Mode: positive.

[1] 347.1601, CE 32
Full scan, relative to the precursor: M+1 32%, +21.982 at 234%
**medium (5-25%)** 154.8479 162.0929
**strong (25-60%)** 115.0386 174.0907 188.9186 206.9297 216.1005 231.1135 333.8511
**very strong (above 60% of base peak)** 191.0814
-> Tentative composition C18H23N2O5+. The call may need more than this one scan. Estimated probability 0.71. tR 628 s.
Peak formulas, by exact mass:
  115.0386 C5H7O3+
  174.0907 C11H12NO+ (loss of C7H11NO4)
  191.0814 C10H11N2O2+ (loss of C8H12O3)
  231.1135 C13H15N2O2+ (loss of C5H8O3)

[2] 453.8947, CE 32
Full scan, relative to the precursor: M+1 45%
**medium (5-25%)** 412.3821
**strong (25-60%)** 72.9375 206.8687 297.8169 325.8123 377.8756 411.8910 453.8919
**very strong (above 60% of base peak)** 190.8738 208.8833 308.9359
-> Likely inorganic or metal-containing ion. Estimated probability 0.80. tR 630 s.

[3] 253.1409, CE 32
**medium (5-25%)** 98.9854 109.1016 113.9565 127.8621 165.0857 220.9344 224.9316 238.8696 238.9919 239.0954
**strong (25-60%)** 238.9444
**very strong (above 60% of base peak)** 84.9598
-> Likely inorganic or metal-containing ion. Estimated probability 0.80. The spectrum may be mixed. tR 630 s.

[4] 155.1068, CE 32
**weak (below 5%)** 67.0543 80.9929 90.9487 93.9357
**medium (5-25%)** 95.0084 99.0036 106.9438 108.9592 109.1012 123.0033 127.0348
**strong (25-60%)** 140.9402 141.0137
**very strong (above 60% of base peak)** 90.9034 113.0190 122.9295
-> Composition C9H15O2+; not identified further. Possibly formed in the source. Much of the strong signal is not assigned to this ion. The spectrum may be mixed. tR 629 s.

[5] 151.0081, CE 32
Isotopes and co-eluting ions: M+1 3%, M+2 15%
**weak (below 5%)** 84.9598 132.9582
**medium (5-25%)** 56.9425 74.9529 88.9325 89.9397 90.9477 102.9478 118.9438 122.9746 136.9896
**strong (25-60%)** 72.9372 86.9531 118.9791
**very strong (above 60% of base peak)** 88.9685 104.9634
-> Likely inorganic or metal-containing ion. Estimated probability 0.80. tR 630 s.

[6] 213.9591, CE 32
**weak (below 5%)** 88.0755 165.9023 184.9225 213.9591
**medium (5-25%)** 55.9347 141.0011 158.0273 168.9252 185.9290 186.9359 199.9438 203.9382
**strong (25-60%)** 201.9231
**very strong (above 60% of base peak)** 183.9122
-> Likely inorganic or metal-containing ion. Estimated probability 0.80. tR 629 s.

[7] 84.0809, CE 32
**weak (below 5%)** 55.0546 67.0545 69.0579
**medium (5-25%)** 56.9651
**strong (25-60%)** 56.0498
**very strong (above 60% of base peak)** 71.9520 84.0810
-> Composition C5H10N+; not identified further. The spectrum may be mixed. tR 628 s.

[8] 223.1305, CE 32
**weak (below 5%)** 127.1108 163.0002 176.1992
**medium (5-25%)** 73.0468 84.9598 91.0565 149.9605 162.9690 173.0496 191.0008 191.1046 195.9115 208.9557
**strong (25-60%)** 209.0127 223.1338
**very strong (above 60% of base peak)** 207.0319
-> Likely siloxane background ion. Estimated probability 0.95. The spectrum may be mixed. tR 629 s.

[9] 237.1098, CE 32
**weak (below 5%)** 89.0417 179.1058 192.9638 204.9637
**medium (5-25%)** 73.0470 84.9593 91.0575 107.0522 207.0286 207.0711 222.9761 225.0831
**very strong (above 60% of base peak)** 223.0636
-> Likely siloxane background ion. Estimated probability 0.95. The spectrum may be mixed. tR 629 s.

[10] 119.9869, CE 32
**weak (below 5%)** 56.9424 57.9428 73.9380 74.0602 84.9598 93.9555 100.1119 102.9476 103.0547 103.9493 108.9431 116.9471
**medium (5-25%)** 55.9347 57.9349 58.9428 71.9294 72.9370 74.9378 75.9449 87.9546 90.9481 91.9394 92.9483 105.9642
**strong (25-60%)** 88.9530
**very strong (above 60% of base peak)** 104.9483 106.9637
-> Likely inorganic or metal-containing ion. Estimated probability 0.80. The spectrum may be mixed. tR 630 s.

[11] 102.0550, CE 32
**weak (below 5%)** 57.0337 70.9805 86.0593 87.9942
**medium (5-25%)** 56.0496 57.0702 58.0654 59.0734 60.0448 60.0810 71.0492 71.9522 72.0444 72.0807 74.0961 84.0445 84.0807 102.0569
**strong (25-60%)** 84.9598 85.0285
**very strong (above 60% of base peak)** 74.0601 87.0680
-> Likely formula C4H7NO2 ([M+H]+, ion C4H8NO2+). The spectrum may be mixed. tR 629 s.

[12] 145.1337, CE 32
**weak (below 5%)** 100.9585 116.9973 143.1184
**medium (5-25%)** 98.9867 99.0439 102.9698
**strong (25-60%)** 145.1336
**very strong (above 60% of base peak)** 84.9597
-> Tentative composition C7H17N2O+. Much of the strong signal is not assigned to this ion. The spectrum may be mixed. tR 629 s.

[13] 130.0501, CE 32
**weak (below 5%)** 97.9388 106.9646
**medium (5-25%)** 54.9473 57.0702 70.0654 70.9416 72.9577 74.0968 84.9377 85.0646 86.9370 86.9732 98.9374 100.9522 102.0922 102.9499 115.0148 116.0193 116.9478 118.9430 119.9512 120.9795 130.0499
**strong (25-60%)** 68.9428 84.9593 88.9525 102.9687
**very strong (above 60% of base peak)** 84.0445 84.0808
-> Likely formula C5H7NO3 ([M+H]+, ion C5H8NO3+). Much of the strong signal is not assigned to this ion. The spectrum may be mixed. tR 629 s.

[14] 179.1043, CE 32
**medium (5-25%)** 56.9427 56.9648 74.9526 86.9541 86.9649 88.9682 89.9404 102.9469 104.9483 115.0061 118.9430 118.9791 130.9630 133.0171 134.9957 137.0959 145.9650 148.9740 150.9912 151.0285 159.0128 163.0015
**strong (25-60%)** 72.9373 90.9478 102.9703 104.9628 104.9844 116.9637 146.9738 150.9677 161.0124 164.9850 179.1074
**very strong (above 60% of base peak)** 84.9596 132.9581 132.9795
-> Tentative composition C9H16NaO2+. This ion alone may not settle the call. Much of the strong signal is not assigned to this ion. The spectrum may be mixed. tR 630 s.

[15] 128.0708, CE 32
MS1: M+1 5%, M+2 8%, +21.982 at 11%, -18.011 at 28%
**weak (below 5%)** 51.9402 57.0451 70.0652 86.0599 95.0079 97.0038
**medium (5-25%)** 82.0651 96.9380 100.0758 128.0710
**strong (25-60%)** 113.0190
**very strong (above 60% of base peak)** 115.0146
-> Composition C6H10NO2+; not identified further. Much of the strong signal is not assigned to this ion. tR 630 s.

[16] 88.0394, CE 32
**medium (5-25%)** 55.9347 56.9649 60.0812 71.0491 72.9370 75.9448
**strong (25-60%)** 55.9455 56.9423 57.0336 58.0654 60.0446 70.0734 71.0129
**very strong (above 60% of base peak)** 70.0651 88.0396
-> Likely formula C3H5NO2 ([M+H]+, ion C3H6NO2+). The spectrum may be mixed. tR 629 s.

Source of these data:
Species: Homo sapiens
Instrument: Thermo Q Exactive HF-X Orbitrap
Material: NIST SRM 1950 blood plasma
Run type: standard
This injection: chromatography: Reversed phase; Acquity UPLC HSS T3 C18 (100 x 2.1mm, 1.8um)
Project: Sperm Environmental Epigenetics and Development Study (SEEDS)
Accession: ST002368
